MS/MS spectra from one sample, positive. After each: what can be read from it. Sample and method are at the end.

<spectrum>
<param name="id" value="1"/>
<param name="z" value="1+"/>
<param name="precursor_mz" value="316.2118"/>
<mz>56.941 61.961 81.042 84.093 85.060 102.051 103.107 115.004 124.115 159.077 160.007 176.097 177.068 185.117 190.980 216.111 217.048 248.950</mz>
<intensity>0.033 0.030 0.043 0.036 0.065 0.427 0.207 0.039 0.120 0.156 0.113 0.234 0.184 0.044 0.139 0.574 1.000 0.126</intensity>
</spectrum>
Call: The ion is C16H30NO5+. This scan alone may not settle the call. Much of the strong signal is not assigned to this ion. RT 7.3 min.

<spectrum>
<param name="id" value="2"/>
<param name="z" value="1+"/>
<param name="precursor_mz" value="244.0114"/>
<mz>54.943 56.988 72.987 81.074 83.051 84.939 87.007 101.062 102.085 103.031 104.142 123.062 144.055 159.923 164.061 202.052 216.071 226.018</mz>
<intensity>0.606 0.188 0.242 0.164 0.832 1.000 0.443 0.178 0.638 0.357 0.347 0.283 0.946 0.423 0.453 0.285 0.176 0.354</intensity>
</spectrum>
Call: Unknown. RT 7.3 min.

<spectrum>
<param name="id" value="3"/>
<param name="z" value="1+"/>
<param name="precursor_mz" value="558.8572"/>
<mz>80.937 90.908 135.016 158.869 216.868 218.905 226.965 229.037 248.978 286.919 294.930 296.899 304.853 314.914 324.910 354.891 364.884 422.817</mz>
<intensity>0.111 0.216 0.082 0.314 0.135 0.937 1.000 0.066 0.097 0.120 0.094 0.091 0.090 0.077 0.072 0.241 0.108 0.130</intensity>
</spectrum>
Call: Reads as inorganic or metal-containing ion. Estimated probability 0.65. RT 7.2 min.

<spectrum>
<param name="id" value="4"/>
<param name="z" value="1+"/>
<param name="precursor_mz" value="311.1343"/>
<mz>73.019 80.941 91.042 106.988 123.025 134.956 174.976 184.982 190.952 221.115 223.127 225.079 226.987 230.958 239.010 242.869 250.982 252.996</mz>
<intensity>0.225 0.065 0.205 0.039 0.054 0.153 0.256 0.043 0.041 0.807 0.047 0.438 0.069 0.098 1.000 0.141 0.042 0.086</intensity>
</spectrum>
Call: Reads as siloxane background ion. This scan alone may not settle the call. Estimated probability 0.93. RT 7.2 min.

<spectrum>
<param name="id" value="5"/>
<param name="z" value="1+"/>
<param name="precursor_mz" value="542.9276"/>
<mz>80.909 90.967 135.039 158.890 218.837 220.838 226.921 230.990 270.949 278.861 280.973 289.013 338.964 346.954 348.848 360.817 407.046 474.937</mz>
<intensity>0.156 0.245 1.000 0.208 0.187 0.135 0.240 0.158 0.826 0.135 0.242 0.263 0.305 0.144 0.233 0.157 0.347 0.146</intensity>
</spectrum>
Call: Reads as inorganic or metal-containing ion. Estimated probability 0.65. RT 7.2 min.

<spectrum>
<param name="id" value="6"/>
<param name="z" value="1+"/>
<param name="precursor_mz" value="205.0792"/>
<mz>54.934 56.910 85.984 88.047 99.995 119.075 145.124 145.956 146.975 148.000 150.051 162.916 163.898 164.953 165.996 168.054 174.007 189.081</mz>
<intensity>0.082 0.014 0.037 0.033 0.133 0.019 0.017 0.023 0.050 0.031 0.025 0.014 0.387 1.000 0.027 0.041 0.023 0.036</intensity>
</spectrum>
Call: Tentative composition C11H13N2S+. This scan alone may not settle the call. Much of the strong signal is not assigned to this ion. RT 7.3 min.

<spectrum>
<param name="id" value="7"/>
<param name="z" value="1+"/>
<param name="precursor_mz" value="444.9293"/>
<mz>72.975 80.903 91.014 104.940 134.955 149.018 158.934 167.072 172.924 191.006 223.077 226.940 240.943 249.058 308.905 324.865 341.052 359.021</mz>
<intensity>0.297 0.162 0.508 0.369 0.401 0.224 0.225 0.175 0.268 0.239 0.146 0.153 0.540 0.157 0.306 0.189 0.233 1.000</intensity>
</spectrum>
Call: Reads as inorganic or metal-containing ion. Estimated probability 0.65. RT 7.2 min.

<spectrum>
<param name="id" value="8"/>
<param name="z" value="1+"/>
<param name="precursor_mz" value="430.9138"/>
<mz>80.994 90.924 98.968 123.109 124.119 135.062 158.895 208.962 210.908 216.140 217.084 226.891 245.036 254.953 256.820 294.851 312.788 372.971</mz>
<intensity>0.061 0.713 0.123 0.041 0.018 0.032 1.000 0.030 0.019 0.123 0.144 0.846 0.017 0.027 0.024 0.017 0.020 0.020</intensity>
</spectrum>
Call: Reads as inorganic or metal-containing ion. Estimated probability 0.65. RT 7.3 min.

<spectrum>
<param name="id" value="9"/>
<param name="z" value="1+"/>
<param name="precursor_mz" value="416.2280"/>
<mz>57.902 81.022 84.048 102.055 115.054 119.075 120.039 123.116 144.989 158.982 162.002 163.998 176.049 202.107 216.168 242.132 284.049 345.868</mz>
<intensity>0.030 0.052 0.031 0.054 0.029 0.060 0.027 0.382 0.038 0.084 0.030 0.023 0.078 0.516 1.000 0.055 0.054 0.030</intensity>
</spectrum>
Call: The ion is C20H34NO8+. This scan alone may not settle the call. RT 7.3 min.

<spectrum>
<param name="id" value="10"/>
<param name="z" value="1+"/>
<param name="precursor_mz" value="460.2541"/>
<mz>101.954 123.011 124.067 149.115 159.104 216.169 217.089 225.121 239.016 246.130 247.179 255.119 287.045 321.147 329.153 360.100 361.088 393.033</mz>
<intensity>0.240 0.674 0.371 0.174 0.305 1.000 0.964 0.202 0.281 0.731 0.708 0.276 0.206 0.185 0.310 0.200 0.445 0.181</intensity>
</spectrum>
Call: Tentative composition C22H38NO9+. This scan alone may not settle the call. Much of the strong signal is not assigned to this ion. RT 7.3 min.

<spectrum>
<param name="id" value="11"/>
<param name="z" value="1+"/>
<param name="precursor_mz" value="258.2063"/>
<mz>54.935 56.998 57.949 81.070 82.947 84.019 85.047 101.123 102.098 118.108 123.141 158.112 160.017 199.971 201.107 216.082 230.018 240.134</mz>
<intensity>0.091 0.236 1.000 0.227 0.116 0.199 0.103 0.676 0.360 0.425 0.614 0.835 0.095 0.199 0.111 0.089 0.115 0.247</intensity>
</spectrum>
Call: Tentative composition C14H28NO3+. Much of the strong signal is not assigned to this ion. RT 7.2 min.

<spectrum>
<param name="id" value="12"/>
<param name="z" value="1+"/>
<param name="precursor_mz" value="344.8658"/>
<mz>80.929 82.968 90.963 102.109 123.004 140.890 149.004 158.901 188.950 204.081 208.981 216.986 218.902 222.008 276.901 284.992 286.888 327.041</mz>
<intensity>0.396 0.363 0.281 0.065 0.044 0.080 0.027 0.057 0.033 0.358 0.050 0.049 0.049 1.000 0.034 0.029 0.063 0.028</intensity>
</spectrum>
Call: Reads as inorganic or metal-containing ion. This scan alone may not settle the call. Estimated probability 0.78. RT 7.3 min.

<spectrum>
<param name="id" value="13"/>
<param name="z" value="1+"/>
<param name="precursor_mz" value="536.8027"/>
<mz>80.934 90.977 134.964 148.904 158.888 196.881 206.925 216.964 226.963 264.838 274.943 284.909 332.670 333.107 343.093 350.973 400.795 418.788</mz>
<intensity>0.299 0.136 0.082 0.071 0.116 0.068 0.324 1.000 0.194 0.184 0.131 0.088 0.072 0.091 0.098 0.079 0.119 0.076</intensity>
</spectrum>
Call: Reads as inorganic or metal-containing ion. Estimated probability 0.65. RT 7.3 min.

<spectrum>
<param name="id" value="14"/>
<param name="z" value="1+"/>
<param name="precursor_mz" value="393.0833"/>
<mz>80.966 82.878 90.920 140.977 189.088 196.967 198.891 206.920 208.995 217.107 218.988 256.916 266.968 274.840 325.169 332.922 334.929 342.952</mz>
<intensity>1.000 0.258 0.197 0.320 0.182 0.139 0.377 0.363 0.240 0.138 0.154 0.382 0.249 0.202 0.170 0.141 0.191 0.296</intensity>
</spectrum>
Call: Reads as inorganic or metal-containing ion. Estimated probability 0.65. RT 7.2 min.

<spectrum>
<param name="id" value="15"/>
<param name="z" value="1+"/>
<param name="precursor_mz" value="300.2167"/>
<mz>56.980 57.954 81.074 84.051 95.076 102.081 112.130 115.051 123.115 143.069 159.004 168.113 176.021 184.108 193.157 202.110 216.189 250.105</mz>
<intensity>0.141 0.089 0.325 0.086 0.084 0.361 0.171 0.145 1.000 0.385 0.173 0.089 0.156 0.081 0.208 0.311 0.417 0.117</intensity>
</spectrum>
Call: Tentative composition C16H30NO4+. Much of the strong signal is not assigned to this ion. RT 7.2 min.

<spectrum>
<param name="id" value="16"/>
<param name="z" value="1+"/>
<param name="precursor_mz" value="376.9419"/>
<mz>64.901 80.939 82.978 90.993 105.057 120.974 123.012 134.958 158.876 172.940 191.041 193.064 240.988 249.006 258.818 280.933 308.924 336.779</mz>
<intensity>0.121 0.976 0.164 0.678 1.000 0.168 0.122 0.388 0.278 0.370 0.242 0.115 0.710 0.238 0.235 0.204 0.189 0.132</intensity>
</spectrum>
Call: Reads as inorganic or metal-containing ion. This scan alone may not settle the call. Estimated probability 0.78. RT 7.2 min.

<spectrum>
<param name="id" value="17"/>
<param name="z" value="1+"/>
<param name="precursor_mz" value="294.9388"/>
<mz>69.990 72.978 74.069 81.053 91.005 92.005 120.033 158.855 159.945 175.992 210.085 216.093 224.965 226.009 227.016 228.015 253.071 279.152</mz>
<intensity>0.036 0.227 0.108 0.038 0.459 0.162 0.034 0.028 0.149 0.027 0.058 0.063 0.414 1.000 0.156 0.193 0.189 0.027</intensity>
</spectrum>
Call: Probably not a sample metabolite as such: salt cluster ion, C4O4F6Na3+. This scan alone may not settle the call. Estimated probability 0.87. RT 7.2 min.

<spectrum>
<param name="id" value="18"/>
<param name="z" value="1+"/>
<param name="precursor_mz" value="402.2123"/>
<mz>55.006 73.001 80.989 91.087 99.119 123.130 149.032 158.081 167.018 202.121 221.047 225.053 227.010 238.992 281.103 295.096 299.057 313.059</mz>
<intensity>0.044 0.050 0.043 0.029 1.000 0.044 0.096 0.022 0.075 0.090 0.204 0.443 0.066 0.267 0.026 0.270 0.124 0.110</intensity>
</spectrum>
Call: Reads as siloxane background ion. This scan alone may not settle the call. Estimated probability 0.93. RT 7.3 min.

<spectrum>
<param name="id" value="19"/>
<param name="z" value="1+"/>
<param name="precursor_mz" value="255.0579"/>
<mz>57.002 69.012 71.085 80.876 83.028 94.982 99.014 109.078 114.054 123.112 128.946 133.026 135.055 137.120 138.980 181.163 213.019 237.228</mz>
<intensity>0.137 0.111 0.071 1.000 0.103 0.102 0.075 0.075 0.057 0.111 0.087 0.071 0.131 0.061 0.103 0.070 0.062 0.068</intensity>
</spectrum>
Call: Not annotated. RT 7.2 min.

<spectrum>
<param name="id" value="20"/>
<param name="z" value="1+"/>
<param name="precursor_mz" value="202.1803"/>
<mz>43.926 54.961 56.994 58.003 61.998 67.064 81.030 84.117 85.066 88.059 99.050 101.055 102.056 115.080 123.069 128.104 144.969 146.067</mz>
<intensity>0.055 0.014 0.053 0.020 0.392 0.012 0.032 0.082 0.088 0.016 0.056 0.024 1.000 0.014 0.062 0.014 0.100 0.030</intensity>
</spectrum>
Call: Tentative composition C11H24NO2+. This scan alone may not settle the call. RT 7.3 min.

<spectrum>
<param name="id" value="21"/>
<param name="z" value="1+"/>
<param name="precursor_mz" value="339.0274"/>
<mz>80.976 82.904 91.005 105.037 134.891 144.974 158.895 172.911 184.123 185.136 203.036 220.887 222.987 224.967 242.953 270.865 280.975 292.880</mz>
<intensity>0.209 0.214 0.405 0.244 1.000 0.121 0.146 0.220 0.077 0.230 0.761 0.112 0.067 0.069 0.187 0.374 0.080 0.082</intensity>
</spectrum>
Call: Reads as inorganic or metal-containing ion. Estimated probability 0.65. RT 7.3 min.

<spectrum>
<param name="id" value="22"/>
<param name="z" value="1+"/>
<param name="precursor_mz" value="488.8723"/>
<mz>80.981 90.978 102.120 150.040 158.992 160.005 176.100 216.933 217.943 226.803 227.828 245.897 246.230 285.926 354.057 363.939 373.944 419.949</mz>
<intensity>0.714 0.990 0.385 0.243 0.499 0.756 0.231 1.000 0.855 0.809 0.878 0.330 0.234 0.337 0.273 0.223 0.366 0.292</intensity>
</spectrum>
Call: Reads as inorganic or metal-containing ion. Estimated probability 0.65. RT 7.3 min.

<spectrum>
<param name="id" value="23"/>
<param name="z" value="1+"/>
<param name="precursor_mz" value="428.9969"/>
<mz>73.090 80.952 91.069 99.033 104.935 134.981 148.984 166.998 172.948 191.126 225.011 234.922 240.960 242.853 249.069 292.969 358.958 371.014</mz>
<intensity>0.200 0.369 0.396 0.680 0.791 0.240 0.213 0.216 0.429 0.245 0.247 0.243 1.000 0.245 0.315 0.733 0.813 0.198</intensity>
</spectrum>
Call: Reads as inorganic or metal-containing ion. Estimated probability 0.65. RT 7.2 min.

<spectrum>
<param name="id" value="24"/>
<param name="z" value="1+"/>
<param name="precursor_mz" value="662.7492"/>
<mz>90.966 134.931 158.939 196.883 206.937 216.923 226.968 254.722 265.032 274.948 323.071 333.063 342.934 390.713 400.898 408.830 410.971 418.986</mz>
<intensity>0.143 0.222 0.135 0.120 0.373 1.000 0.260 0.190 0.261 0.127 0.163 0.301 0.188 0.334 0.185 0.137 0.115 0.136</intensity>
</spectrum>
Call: Reads as inorganic or metal-containing ion. Estimated probability 0.65. RT 7.3 min.

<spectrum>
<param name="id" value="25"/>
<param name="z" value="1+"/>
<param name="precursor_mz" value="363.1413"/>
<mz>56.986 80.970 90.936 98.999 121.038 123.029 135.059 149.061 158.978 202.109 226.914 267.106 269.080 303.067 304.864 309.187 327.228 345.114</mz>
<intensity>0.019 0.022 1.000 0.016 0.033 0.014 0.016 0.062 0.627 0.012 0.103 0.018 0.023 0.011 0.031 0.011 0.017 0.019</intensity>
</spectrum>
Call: The ion is C17H24NaO7+. Another ion of the same compound would help confirm this. Much of the strong signal is not assigned to this ion. RT 7.2 min.

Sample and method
Source: Homo sapiens
MS platform: Orbitrap Eclipse
Material: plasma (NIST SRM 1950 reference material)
Method: MS/MS in quadrupole linear ion trap
Data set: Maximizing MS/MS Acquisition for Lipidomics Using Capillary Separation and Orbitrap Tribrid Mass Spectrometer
Tags: lipidomics, nanoLC, tribrid instrument
MassIVE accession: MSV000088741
